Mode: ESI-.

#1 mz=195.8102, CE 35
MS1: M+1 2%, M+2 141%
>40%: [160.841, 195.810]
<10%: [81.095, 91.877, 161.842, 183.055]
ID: Likely inorganic or metal-containing ion. This scan alone may not settle the call. Confidence 0.78. Elutes at 5.5 min.

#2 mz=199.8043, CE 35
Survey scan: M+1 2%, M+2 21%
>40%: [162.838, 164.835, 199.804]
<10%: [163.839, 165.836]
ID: Likely inorganic or metal-containing ion. This scan alone may not settle the call. Confidence 0.78. Elutes at 5.2 min.

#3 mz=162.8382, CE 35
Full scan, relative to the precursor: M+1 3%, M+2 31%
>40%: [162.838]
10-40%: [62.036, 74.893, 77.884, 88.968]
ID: Likely inorganic or metal-containing ion. Confidence 0.65. Elutes at 13.0 min.

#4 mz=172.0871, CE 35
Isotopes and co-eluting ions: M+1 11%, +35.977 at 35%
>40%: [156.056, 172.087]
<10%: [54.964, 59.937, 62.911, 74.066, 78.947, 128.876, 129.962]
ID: Tentative composition C10H10N3-. This scan alone may not settle the call. Elutes at 14.0 min.

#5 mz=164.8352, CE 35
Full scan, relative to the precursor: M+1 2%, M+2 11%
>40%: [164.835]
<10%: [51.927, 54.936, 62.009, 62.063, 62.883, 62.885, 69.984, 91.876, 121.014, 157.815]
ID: Likely inorganic or metal-containing ion. Confidence 0.65. Elutes at 5.3 min.

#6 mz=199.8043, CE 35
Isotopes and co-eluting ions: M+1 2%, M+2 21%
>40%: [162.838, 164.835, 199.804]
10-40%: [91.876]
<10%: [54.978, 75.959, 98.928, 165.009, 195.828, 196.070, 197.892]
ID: Likely inorganic or metal-containing ion. Confidence 0.80. Elutes at 13.9 min.

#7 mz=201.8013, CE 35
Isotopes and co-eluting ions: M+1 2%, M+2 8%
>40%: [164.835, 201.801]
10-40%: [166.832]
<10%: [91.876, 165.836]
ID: Likely inorganic or metal-containing ion. Confidence 0.80. Elutes at 5.3 min.

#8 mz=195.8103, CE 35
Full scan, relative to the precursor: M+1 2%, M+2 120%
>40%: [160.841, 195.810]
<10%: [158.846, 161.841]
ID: Likely inorganic or metal-containing ion. Confidence 0.80. Elutes at 4.9 min.

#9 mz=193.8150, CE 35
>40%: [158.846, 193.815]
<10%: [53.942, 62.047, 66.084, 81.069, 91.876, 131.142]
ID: Likely inorganic or metal-containing ion. Confidence 0.65. Elutes at 5.1 min.

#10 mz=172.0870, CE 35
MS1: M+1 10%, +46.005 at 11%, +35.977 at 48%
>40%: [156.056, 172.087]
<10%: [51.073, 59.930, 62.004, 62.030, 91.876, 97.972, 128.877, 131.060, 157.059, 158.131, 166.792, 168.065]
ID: Tentative composition C10H10N3-. Elutes at 5.4 min.

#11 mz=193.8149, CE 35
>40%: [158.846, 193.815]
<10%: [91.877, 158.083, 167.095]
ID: Likely inorganic or metal-containing ion. Confidence 0.65. Elutes at 4.9 min.

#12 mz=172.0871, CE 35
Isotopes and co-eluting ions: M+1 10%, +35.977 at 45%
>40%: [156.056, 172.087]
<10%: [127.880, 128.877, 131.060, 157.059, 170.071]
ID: Tentative composition C10H10N3-. Elutes at 5.2 min.

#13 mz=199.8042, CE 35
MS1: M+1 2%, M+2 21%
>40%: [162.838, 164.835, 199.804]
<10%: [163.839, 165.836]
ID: Likely inorganic or metal-containing ion. This scan alone may not settle the call. Confidence 0.76. Elutes at 4.9 min.

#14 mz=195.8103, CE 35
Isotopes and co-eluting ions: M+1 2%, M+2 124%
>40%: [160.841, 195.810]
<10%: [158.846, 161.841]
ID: Likely inorganic or metal-containing ion. Confidence 0.80. Elutes at 5.3 min.

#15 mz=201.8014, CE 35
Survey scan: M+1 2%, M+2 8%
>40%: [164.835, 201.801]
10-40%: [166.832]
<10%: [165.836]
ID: Likely inorganic or metal-containing ion. This scan alone may not settle the call. Confidence 0.78. Elutes at 5.0 min.

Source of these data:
Acquired on: Thermo Q Exactive Orbitrap
Run type: blank
Data set: Metabolomic analysis of Axon Regeneration in Xenopus laevis Retina
Repository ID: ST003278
